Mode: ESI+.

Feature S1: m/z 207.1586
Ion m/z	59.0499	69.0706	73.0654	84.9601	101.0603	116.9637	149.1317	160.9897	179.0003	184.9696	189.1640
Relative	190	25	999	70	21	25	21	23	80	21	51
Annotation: Ion C10H23O4+, likely [M+H]+ of C10H22O4; structure open. Class: Organooxygen compounds. A better scan would help confirm this. (p = 0.90). RT 1.6 min.
Candidates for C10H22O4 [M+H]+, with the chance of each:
- COCC(C)OCC(C)OCC(C)O: 0.31
- 2-[2-(2-methoxypropoxy)propoxy]propan-1-ol, COC(C)COC(C)COC(C)CO: 0.04
- 1-[2-(2-methoxypropoxy)propoxy]propan-2-ol, COC(C)COC(C)COCC(C)O: 0.03
- other: 0.62

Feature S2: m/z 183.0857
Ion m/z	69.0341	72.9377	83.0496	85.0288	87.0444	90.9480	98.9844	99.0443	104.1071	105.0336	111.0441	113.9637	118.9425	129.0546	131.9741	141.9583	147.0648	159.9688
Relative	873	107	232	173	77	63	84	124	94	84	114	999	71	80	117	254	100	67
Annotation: Assigned ions: 85.0288 C4H5O2+, 83.0496 C5H7O+, 69.0341 C4H5O+. Composition C6H15O6+; not identified further. (p = 1.00). RT 1.6 min.

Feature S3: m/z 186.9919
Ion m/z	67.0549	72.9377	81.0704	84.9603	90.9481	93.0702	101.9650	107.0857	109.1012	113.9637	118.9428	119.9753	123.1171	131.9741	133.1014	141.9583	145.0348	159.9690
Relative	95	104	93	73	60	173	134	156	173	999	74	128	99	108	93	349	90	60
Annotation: Reads as inorganic or metal-containing ion. (p = 0.80). RT 1.6 min.

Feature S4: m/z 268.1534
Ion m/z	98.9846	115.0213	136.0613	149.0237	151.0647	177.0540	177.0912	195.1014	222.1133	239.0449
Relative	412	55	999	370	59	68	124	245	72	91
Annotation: Tentative composition C14H22NO4+. Class: Benzene and substituted derivatives. A better scan would help confirm this. (p = 0.83). RT 1.6 min.

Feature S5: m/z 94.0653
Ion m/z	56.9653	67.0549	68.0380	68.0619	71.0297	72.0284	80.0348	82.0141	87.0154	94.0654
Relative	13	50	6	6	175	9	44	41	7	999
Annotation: Tentative composition C6H8N+. May be an in-source fragment. RT 1.7 min.

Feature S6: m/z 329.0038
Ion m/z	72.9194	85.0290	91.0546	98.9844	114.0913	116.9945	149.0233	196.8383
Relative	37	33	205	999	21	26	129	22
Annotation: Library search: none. Formula candidates: C12H10O9P+ (score 0.70, explains 73%); C14H10KO7+ (score 0.24, explains 79%). Low-mass fragments fit 91.0546 C7H7+. Possible markers: 91.0546 (benzyl or tropylium). RT 1.7 min.

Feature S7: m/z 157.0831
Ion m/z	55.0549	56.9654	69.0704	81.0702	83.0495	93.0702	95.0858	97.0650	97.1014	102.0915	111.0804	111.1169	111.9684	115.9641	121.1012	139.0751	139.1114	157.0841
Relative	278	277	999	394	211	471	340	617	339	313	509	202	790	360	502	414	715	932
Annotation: Tentative composition C6H14NaO3+. A better scan would help confirm this. RT 1.7 min.

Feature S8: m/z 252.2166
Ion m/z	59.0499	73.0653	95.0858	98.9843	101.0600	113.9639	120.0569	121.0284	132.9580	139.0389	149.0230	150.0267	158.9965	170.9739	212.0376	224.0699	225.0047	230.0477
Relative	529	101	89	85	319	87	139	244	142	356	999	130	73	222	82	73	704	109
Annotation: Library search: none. Formula: undetermined. RT 1.7 min.

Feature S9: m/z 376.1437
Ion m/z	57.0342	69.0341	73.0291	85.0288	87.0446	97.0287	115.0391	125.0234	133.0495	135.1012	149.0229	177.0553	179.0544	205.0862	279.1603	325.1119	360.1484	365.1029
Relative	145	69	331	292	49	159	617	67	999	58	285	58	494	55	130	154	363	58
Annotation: Likely Lactobionic acid, O=C(O)C(O)C(O)C(OC1OC(CO)C(O)C(O)C1O)C(O)CO or a close isomer (C12H22O12, [M+NH4]+). Class: Fatty Acyls. (p = 0.86). RT 1.7 min.
Candidates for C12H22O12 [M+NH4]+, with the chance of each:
- Lactobionic acid, O=C(O)C(O)C(O)C(OC1OC(CO)C(O)C(O)C1O)C(O)CO: 0.86
- other: 0.14

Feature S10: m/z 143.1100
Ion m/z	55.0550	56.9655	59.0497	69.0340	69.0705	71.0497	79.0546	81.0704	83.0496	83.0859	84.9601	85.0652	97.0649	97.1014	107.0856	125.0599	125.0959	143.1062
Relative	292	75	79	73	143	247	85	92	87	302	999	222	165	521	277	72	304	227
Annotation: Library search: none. Formula: undetermined. RT 1.7 min.

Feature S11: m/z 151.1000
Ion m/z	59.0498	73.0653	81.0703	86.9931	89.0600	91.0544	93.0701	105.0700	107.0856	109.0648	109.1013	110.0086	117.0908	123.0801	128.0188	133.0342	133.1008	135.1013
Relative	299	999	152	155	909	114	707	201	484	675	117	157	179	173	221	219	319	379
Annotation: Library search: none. Formula: undetermined. Low-mass fragments fit 109.1013 C8H13+, 107.0856 C8H11+, 105.0700 C8H9+, 93.0701 C7H9+, 81.0703 C6H9+. RT 1.7 min.

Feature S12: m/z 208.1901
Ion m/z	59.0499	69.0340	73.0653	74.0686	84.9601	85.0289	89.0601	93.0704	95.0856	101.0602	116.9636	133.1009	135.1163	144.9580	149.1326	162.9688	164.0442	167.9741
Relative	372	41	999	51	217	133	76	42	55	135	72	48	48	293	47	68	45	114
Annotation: Ion C10H26NO3+, likely [M+NH4]+ of C10H22O3; structure open. (p = 0.80). RT 1.7 min.

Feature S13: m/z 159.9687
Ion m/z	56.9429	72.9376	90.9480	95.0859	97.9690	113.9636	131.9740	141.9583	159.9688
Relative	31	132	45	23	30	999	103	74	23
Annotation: Reads as inorganic or metal-containing ion. (p = 0.80). RT 1.7 min.

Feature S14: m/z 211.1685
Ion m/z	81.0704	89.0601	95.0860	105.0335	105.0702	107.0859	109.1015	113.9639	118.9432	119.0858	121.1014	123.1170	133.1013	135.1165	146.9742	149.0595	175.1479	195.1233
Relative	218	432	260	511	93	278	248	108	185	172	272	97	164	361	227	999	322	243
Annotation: Composition C13H23O2+; not identified further. A better scan would help confirm this. (p = 0.95). RT 1.7 min.
Candidates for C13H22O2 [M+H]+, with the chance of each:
- Octahydro-2,5,5,8a-tetramethyl-7H-1-benzopyran-7-one, CC1CCC2C(C)(C)CC(=O)CC2(C)O1: 0.07
- CC1(C)CCCC2(C)OC(=O)CCCC12: 0.03
- other: 0.90

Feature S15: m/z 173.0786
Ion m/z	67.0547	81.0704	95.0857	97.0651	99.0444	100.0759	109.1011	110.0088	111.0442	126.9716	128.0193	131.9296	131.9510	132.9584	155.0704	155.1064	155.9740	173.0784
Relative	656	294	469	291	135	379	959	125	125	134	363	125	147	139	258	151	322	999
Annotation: Tentative composition C6H14NaO4+. A better scan would help confirm this. RT 1.7 min.

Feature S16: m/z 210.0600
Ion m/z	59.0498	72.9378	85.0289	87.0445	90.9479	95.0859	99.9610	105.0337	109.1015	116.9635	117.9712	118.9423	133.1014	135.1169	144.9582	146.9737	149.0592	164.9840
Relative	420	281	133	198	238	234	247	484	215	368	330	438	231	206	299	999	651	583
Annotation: Composition C6H12NO7+; not identified further. Much of the strong signal is not assigned to this ion. RT 1.7 min.

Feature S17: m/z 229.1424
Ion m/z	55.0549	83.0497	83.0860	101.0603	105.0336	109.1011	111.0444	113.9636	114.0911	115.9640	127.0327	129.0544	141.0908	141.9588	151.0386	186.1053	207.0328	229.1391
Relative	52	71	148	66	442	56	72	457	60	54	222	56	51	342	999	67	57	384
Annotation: Tentative composition C12H21O4+. This spectrum alone may not be enough to confirm it. Much of the strong signal is not assigned to this ion. RT 1.7 min.

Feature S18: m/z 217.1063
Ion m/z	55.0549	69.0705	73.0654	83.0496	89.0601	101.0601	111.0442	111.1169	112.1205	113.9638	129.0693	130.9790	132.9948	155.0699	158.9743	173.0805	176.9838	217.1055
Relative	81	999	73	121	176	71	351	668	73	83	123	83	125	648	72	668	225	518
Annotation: Fragment formulas: 173.0805 C8H13O4+, 111.1169 C8H15+, 69.0705 C5H9+. Ion C10H17O5+, likely [M+H]+ of C10H16O5; structure open. (p = 0.87). RT 1.8 min.
Candidates, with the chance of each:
- Lactone G (AA-DEG), O=C1CCCCC(=O)OCCOCCO1 as [M+H]+: 0.30
- bis(2-hydroxyethyl) hexanedioate, O=C(CCCCC(=O)OCCO)OCCO as [M+H-H2O]+: 0.10
- 6-[2-(2-hydroxyethoxy)ethoxy]-6-oxohexanoic acid, O=C(O)CCCCC(=O)OCCOCCO as [M+H-H2O]+: 0.03
- other: 0.57

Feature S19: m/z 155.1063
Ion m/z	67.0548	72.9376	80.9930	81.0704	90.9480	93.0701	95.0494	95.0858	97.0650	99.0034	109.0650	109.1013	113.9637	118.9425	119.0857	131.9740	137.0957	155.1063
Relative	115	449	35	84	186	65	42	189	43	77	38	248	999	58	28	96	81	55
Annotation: Fragment formulas: 137.0957 C9H13O+, 109.1013 C8H13+, 95.0858 C7H11+, 93.0701 C7H9+, 81.0704 C6H9+, 67.0548 C5H7+. Ion C9H15O2+, likely [M+H]+ of C9H14O2; structure open. Much of the strong signal is not assigned to this ion. RT 1.8 min.

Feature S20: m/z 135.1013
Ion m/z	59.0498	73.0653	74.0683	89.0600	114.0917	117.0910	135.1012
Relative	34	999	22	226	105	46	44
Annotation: Assigned ions: 117.0910 C6H13O2+, 89.0600 C4H9O2+, 73.0653 C4H9O+. Likely 2-(2-Ethoxyethoxy)ethanol, CCOCCOCCO (C6H14O3, [M+H]+). Class: Organooxygen compounds. (p = 0.80). RT 1.8 min.
Candidates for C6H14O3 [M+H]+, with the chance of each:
- 2-(2-Ethoxyethoxy)ethanol, CCOCCOCCO: 0.80
- other: 0.20

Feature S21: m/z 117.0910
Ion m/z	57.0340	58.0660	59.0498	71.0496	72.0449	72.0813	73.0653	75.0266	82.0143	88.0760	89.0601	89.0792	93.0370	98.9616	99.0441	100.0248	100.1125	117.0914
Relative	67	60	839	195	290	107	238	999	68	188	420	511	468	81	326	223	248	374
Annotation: Main product ions: 89.0601 C4H9O2+, 73.0653 C4H9O+, 71.0496 C4H7O+, 59.0498 C3H7O+. Composition C6H13O2+; not identified further. Much of the strong signal is not assigned to this ion. RT 1.8 min.

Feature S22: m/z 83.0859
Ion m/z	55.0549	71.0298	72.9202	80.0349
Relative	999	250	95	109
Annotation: Tentative composition C6H11+. (p = 0.61). RT 1.8 min.

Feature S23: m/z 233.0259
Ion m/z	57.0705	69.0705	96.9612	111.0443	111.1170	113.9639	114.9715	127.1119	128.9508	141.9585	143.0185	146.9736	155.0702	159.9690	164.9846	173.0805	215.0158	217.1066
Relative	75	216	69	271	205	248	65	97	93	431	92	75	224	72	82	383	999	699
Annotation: Ion C6H10NaO8+, likely [M+Na]+ of C6H10O8; structure open. Much of the strong signal is not assigned to this ion. RT 1.8 min.

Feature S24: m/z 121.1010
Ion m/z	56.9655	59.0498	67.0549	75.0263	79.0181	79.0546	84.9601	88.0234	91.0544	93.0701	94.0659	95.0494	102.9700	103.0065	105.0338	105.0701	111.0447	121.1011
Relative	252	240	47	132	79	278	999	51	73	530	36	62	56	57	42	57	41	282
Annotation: Composition C9H13+; not identified further. Another ion of the same compound would help confirm this. RT 1.8 min.

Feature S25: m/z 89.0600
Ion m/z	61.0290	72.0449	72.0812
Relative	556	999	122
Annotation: Composition C4H9O2+; not identified further. A better scan would help confirm this. Much of the strong signal is not assigned to this ion. RT 1.8 min.

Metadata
Organisms in the study include: Bacteria, Fungi
Acquired on: Q Exactive Plus
Study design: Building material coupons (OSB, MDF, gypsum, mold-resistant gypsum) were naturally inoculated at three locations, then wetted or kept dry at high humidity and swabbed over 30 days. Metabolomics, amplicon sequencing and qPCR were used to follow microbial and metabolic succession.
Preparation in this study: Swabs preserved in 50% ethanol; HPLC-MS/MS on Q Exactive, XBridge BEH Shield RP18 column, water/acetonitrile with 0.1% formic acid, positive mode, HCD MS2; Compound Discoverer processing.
Material: building material coupon swab
Setting: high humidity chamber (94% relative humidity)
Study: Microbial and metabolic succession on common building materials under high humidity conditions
